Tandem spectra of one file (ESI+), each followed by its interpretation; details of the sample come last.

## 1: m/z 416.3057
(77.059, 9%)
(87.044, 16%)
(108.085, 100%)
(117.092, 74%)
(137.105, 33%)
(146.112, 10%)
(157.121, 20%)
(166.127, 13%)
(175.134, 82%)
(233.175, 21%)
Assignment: Low-mass fragments fit 87.044 C4H7O2+, 77.059 C3H9O2+. Eluted at 355 s.

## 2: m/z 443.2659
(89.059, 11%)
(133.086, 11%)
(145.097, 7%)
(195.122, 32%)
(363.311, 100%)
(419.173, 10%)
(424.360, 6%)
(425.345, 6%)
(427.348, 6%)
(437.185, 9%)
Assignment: Ion formula probably C20H43O8S+. Another ion of the same compound would help confirm this. (p = 0.55). Eluted at 336 s.
Peak formulas, by exact mass: m/z 363.311 C20H43O5+ loss of SO3 | m/z 195.122 C8H19O5+ | m/z 133.086 C6H13O3+ | m/z 89.059 C4H9O2+

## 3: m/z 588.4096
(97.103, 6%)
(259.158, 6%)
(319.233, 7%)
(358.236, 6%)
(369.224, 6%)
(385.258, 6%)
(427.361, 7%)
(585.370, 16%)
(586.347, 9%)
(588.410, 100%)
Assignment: Ion C30H55N5NaO5+, likely [M+Na]+ of C30H55N5O5; structure open. Another ion of the same compound would help confirm this. (p = 0.72). Eluted at 350 s.
Peak formulas, by exact mass: m/z 588.410 precursor | m/z 427.361 C21H48N4NaO3+ loss of C9H7NO2 | m/z 385.258 C20H34N4NaO2+ | m/z 369.224 C19H30N4NaO2+ | m/z 319.233 C14H31N4O4+ | m/z 259.158 C16H21NO2+•

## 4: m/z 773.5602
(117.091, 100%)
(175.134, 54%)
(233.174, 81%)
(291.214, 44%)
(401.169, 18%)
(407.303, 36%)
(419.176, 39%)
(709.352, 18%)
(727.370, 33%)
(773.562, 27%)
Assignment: Ion formula probably C39H81O14+. This scan alone may not settle the call. Eluted at 337 s.

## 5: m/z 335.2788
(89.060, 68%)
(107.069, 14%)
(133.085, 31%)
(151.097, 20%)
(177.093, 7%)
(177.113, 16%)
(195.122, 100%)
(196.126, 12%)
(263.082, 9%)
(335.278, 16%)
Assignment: Ion C18H39O5+, likely [M+H]+ of C18H38O5; structure open. This scan alone may not settle the call. (p = 0.77). Eluted at 340 s.
Peak formulas, by exact mass: m/z 335.278 precursor | m/z 195.122 C8H19O5+ loss of C10H20 | m/z 151.097 C6H15O4+ loss of C12H24O
Chance of each structure for C18H38O5 [M+H]+: 2-[2-[2-(2-decoxyethoxy)ethoxy]ethoxy]ethanol, CCCCCCCCCCOCCOCCOCCOCCO 0.28 | not listed 0.72

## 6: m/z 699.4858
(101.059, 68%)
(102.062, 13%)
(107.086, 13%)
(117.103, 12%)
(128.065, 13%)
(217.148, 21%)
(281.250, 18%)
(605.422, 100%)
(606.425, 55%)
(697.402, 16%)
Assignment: Ion formula probably C35H71O13+. This scan alone may not settle the call. Eluted at 349 s.

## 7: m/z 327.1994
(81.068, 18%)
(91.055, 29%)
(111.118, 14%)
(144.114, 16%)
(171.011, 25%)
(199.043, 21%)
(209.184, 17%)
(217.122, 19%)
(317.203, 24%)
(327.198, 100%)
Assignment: Ion formula probably C18H31O3S+. This scan alone may not settle the call. Eluted at 330 s.

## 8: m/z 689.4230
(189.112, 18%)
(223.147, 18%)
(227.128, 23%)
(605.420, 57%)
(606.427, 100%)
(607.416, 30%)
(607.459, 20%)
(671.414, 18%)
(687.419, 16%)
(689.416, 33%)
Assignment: Ion formula probably C39H61O10+. This scan alone may not settle the call. Eluted at 348 s.

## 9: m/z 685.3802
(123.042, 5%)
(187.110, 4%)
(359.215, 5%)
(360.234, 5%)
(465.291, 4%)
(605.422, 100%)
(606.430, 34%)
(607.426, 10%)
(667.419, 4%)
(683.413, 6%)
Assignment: Ion C30H62NaO13S+, likely [M+Na]+ of C30H62O13S; structure open. This scan alone may not settle the call. (p = 0.73). Eluted at 348 s.
Peak formulas, by exact mass: m/z 605.422 C30H62NaO10+ loss of SO3
Chance of each structure for C30H62O13S [M+Na]+: CCCCCCCCCCCCOCCOCCOCCOCCOCCOCCOCCOCCOCCOS(=O)(=O)O 0.34 | not listed 0.66

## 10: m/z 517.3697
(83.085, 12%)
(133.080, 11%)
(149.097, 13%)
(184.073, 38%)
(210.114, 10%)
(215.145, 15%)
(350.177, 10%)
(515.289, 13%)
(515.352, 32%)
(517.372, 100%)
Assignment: Low-mass fragments fit 83.085 C6H11+. Eluted at 345 s.

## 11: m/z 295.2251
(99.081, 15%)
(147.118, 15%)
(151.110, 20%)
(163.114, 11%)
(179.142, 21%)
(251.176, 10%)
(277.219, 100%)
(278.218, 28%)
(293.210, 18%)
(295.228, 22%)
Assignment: The ion is C18H31O3+. This scan alone may not settle the call. Some main peaks are unassigned, so the spectrum may be mixed. Eluted at 355 s.

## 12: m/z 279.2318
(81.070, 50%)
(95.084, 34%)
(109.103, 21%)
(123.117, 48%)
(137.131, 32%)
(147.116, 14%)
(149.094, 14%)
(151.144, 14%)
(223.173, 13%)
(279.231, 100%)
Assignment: The ion is C18H31O2+. Eluted at 344 s.

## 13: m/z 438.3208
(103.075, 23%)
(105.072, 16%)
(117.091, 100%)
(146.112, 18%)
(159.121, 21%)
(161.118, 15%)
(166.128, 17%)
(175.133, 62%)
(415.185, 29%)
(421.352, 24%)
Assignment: Ion formula probably C25H44NO5+. Eluted at 351 s.

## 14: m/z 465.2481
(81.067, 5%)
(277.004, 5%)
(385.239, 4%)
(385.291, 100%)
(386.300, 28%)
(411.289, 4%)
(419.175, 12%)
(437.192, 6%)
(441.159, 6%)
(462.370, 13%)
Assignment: Ion formula probably C20H42NaO8S+. This scan alone may not settle the call. (p = 0.66). Eluted at 329 s.
Peak formulas, by exact mass: m/z 385.291 C20H42NaO5+ loss of SO3 | m/z 385.239 C19H38NaO4S+ loss of CH4O4
Chance of each structure for C20H42O8S [M+Na]+: CCCCCCCCCCCCOCCOCCOCCOCCOS(=O)(=O)O 0.40 | not listed 0.60

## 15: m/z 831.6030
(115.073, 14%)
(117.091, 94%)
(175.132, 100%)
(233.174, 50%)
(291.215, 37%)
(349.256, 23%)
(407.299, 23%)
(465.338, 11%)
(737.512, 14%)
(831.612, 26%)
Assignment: Likely CC(O)COC(C)COC(C)COC(C)COC(C)COC(C)COC(C)COC(C)COC(C)COC(C)COC(C)COC(C)COC(C)COC(C)CO (C42H86O15, [M+H]+). Likely class: Organooxygen compounds. (p = 0.73). Eluted at 353 s.
Peak formulas, by exact mass: m/z 831.612 precursor | m/z 407.299 C21H43O7+ | m/z 291.215 C15H31O5+ | m/z 233.174 C12H25O4+ | m/z 175.132 C9H19O3+ | m/z 117.091 C6H13O2+
Chance of each structure for C42H86O15 [M+H]+: CC(O)COC(C)COC(C)COC(C)COC(C)COC(C)COC(C)COC(C)COC(C)COC(C)COC(C)COC(C)COC(C)COC(C)CO 0.73 | not listed 0.27

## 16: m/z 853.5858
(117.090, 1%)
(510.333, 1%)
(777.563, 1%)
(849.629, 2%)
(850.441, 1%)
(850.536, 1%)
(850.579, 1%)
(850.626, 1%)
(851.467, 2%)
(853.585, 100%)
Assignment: Ion formula probably C42H86NaO15+. Another ion of the same compound would help confirm this. Eluted at 354 s.

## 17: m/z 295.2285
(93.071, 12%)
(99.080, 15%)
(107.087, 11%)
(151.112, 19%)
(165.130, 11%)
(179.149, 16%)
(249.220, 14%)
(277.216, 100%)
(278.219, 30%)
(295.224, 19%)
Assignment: Low-mass fragments fit 151.112 C10H15O+, 99.080 C6H11O+. Eluted at 354 s.

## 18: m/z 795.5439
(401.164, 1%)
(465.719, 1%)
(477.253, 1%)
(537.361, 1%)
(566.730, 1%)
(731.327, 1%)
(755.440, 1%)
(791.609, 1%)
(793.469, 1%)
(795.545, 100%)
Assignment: Ion formula probably C39H80NaO14+. Another ion of the same compound would help confirm this. Eluted at 338 s.

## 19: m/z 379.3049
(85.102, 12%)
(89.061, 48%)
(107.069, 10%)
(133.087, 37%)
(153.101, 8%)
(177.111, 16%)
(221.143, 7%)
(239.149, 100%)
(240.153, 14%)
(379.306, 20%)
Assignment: Ion formula probably C20H43O6+. This scan alone may not settle the call. Eluted at 340 s.

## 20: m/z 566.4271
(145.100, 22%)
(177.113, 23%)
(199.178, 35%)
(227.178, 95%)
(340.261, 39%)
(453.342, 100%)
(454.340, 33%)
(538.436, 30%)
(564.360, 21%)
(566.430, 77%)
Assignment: Ion C30H56N5O5+, likely [M+H]+ of C30H55N5O5; structure open. Likely class: Carboxylic acids and derivatives. (p = 0.77). Eluted at 351 s.
Peak formulas, by exact mass: m/z 566.430 precursor | m/z 453.342 C24H45N4O4+ loss of C6H11NO | m/z 227.178 C17H23+
Chance of each structure for C30H55N5O5 [M+H]+: Viscumamide, CCC(C)C1NC(=O)C(CC(C)C)NC(=O)C(C(C)CC)NC(=O)C(CC(C)C)NC(=O)C(CC(C)C)NC1=O 0.19 | Clavatustide C, CCC(C)C1NC(=O)C(CC(C)C)NC(=O)C(CC(C)C)NC(=O)C(CC(C)C)NC(=O)C(C(C)CC)NC1=O 0.11 | CC(C)CC1NC(=O)C(CC(C)C)NC(=O)C(CC(C)C)NC(=O)C(CC(C)C)NC(=O)C(CC(C)C)NC1=O 0.11 | Cyclo-(L-Ile-Leu-Leu-Leu-Leu), CCC(C)C1NC(=O)C(CC(C)C)NC(=O)C(CC(C)C)NC(=O)C(CC(C)C)NC(=O)C(CC(C)C)NC1=O 0.09 | not listed 0.50

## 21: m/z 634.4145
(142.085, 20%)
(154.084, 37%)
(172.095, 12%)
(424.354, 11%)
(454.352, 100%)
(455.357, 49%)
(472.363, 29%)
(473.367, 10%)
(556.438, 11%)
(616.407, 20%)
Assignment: Ion formula probably C31H57N5NaO7+. Another ion of the same compound would help confirm this. (p = 0.52). Eluted at 350 s.
Peak formulas, by exact mass: m/z 172.095 C6H15NNaO3+ | m/z 154.084 C6H13NNaO2+

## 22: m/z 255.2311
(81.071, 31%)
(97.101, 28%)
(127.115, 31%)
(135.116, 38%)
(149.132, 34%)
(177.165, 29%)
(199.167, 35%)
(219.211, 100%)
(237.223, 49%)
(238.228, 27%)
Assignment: The ion is C16H31O2+. Eluted at 331 s.

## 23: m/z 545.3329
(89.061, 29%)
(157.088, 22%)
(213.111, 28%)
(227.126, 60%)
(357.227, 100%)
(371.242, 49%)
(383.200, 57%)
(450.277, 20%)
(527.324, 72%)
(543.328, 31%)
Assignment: The ion is C28H49O10+. This scan alone may not settle the call. Eluted at 356 s.

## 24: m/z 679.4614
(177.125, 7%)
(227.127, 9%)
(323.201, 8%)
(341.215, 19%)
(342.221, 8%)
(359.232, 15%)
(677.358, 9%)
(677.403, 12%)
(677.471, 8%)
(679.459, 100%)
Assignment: Ion formula probably C33H68NaO12+. Another ion of the same compound would help confirm this. Eluted at 357 s.

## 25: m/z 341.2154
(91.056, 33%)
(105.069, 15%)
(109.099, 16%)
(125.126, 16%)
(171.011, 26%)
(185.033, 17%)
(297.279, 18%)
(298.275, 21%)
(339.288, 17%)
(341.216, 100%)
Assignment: Not annotated. Eluted at 356 s.

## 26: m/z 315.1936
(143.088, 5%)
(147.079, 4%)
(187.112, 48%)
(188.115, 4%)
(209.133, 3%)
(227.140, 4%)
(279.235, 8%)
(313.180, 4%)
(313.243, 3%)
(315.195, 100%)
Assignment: Tentatively CC(C)c1ccc2c(c1)C(=O)CC1C(C)(C(=O)O)CCCC21C or a related isomer (C20H26O3, [M+H]+). This scan alone may not settle the call. (p = 0.62). Eluted at 329 s.
Peak formulas, by exact mass: m/z 315.195 precursor | m/z 209.133 C16H17+ loss of C4H10O3 | m/z 187.112 C13H15O+ loss of C7H12O2
Chance of each structure for C20H26O3 [M+H]+: CC(C)c1ccc2c(c1)C(=O)CC1C(C)(C(=O)O)CCCC21C 0.39 | CCc1c(C)ccc2c1C(=O)CC1C(C)(C(=O)O)CCCC21C 0.03 | not listed 0.58

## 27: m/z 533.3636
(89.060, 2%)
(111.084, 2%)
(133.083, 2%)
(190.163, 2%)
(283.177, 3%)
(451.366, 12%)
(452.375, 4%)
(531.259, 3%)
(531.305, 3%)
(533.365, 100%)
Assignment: Low-mass fragments fit 89.060 C4H9O2+. Eluted at 344 s.

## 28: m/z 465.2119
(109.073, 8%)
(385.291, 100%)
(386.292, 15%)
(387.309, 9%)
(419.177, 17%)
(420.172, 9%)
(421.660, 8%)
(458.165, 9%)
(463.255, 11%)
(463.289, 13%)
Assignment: No confident match or formula. Eluted at 328 s.

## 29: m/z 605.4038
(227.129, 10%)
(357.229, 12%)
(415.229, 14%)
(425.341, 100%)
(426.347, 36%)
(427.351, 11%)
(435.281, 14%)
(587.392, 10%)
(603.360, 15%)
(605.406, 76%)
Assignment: Ion C35H57O8+, likely [M+H]+ of C35H56O8; structure open. (p = 0.77). Eluted at 353 s.
Peak formulas, by exact mass: m/z 605.406 precursor | m/z 587.392 C35H55O7+ loss of H2O | m/z 425.341 C29H45O2+ loss of C6H12O6 | m/z 227.129 C12H19O4+

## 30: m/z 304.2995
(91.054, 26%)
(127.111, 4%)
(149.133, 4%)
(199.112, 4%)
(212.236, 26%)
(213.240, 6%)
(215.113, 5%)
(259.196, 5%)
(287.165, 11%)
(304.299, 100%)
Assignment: The ion is C21H38N+. Eluted at 345 s.
